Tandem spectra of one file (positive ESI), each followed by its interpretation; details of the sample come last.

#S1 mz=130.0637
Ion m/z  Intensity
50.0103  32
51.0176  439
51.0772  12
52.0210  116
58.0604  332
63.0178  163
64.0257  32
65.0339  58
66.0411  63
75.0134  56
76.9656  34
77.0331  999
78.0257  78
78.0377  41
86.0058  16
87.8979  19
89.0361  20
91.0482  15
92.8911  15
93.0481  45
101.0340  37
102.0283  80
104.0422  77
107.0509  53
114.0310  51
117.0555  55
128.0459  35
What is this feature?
The ion is C9H8N+. A better scan would help confirm this. Some main peaks are unassigned, so the spectrum may be mixed. RT 1.0 min.

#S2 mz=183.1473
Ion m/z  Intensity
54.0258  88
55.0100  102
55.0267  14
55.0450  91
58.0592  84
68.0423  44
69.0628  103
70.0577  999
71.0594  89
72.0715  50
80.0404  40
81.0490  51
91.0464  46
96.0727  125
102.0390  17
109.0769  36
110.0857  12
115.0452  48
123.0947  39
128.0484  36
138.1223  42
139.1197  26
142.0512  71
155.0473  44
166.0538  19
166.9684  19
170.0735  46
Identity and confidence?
The ion is C10H19N2O+. A better scan would help confirm this. Some main peaks are unassigned, so the spectrum may be mixed. RT 1.2 min.

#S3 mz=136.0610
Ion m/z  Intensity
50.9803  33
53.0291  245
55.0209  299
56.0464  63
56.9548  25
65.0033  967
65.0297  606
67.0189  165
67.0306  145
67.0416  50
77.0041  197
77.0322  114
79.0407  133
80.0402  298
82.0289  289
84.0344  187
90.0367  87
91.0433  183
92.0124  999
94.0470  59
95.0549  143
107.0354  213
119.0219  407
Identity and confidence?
Tentative composition C5H6N5+. A better scan would help confirm this. Some main peaks are unassigned, so the spectrum may be mixed. RT 1.1 min.

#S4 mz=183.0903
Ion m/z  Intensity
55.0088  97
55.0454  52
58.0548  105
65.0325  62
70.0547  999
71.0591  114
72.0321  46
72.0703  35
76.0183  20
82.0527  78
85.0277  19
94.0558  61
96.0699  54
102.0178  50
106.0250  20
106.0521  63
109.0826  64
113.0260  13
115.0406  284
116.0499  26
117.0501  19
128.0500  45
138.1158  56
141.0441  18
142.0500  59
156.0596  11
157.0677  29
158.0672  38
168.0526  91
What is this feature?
The ion is C12H11N2+. A better scan would help confirm this. Some main peaks are unassigned, so the spectrum may be mixed. RT 1.2 min.

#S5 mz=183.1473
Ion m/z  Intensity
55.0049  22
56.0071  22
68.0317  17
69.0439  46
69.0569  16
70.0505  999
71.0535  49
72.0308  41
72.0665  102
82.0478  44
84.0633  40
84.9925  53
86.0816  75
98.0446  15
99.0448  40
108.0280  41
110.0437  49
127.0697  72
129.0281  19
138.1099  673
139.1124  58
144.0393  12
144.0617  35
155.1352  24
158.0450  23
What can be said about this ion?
The ion is C10H19N2O+. A better scan would help confirm this. Some main peaks are unassigned, so the spectrum may be mixed. RT 1.2 min.

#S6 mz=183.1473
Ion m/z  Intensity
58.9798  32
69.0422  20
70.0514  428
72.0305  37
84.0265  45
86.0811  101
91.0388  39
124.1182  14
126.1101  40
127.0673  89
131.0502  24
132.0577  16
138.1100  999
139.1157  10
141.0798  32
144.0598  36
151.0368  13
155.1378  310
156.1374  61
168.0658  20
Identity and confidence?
Tentative composition C10H19N2O+. A better scan would help confirm this. Some main peaks are unassigned, so the spectrum may be mixed. RT 1.2 min.

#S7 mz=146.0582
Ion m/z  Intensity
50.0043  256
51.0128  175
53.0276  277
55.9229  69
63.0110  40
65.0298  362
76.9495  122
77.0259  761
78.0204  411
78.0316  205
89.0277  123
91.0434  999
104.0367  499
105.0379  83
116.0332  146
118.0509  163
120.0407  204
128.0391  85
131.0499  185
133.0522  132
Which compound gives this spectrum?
Tentative composition C9H8NO+. A better scan would help confirm this. Some main peaks are unassigned, so the spectrum may be mixed. RT 1.1 min.

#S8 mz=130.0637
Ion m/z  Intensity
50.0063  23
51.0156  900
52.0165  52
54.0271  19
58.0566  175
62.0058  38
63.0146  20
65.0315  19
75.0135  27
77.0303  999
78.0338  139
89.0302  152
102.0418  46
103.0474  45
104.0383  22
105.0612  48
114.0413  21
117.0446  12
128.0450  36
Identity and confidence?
The ion is C9H8N+. A better scan would help confirm this. Some main peaks are unassigned, so the spectrum may be mixed. RT 1.0 min.

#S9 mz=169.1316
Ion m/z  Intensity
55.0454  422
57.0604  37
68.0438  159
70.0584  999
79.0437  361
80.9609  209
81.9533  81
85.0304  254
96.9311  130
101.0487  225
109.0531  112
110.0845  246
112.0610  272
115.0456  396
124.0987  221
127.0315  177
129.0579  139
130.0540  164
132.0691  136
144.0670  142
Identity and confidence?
Tentative composition C9H17N2O+. A better scan would help confirm this. Some main peaks are unassigned, so the spectrum may be mixed. RT 1.0 min.

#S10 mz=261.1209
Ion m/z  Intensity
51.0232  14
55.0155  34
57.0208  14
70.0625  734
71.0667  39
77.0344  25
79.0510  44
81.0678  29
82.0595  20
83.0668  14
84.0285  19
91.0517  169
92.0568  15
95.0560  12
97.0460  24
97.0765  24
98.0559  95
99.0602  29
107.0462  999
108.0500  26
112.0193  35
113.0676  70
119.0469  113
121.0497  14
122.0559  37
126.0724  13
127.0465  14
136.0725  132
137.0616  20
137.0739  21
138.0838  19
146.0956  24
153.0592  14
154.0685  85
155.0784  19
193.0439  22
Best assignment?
The ion is C14H17N2O3+. A better scan would help confirm this. RT 1.0 min.

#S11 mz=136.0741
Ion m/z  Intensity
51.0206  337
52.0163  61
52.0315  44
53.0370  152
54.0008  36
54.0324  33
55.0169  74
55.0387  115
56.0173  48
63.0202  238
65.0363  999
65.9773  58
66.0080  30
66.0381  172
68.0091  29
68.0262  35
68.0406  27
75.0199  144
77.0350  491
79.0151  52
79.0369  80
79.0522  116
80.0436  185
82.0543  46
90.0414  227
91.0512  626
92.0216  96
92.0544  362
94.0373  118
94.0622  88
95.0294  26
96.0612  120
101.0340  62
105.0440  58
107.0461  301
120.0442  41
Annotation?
The ion is C8H10NO+. A better scan would help confirm this. Some main peaks are unassigned, so the spectrum may be mixed. RT 1.0 min.

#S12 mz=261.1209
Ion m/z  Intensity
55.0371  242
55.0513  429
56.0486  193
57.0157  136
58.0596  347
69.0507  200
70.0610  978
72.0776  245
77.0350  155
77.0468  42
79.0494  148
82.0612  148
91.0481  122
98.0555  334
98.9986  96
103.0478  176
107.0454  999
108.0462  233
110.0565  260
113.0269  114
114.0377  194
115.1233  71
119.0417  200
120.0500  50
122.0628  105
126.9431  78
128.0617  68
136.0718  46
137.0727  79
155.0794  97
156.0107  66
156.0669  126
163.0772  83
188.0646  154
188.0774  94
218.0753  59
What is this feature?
The ion is C14H17N2O3+. A better scan would help confirm this. Some main peaks are unassigned, so the spectrum may be mixed. RT 1.0 min.

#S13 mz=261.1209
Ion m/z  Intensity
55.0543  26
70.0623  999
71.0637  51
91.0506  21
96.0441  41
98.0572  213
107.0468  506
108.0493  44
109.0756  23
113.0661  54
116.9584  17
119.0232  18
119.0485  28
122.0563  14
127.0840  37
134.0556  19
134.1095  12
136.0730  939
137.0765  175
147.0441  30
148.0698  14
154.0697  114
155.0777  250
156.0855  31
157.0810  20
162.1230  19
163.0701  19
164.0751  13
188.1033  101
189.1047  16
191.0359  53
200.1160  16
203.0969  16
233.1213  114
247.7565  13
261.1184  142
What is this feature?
The ion is C14H17N2O3+. A better scan would help confirm this. Some main peaks are unassigned, so the spectrum may be mixed. RT 1.0 min.

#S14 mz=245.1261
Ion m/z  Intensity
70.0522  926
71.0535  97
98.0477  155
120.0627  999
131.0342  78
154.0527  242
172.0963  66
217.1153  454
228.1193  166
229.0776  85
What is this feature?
The ion is C14H17N2O2+. A better scan would help confirm this. RT 1.2 min.

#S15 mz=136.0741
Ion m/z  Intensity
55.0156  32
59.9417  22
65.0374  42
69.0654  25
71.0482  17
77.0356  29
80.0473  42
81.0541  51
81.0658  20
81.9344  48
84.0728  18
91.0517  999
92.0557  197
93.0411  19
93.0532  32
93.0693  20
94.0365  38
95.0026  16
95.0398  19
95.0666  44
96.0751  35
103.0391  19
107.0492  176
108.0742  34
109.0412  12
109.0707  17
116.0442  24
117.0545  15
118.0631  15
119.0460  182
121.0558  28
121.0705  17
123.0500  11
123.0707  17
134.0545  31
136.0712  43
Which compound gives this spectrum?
The ion is C8H10NO+. A better scan would help confirm this. Some main peaks are unassigned, so the spectrum may be mixed. RT 1.0 min.

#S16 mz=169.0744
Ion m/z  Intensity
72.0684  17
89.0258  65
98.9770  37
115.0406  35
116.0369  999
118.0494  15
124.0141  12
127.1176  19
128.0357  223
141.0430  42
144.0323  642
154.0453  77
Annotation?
Likely formula C11H8N2 ([M+H]+, ion C11H9N2+). A better scan would help confirm this. Confidence 0.91. RT 1.1 min.
Peak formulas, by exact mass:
- 141.0430: C9H5N2+ loss of C2H4
Ranked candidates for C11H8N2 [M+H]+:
- 0.35 Norharman, c1ccc2c(c1)[nH]c1cnccc12
- 0.04 5-Carboline, c1ccc2c(c1)[nH]c1ccncc12
- 0.04 Carboline, c1ccc2c(c1)[nH]c1ncccc12
- 0.03 N#CC1C2=CC=NC2=CC2=CCC21
- 0.54 none of these

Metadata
Sample origin: Antarctic bacteria
MS platform: Agilent QTOF
Preparation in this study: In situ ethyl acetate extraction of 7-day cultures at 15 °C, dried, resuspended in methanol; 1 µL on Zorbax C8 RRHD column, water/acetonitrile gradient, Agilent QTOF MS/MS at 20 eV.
This injection: treatment: untreated control; medium: GYA
Project: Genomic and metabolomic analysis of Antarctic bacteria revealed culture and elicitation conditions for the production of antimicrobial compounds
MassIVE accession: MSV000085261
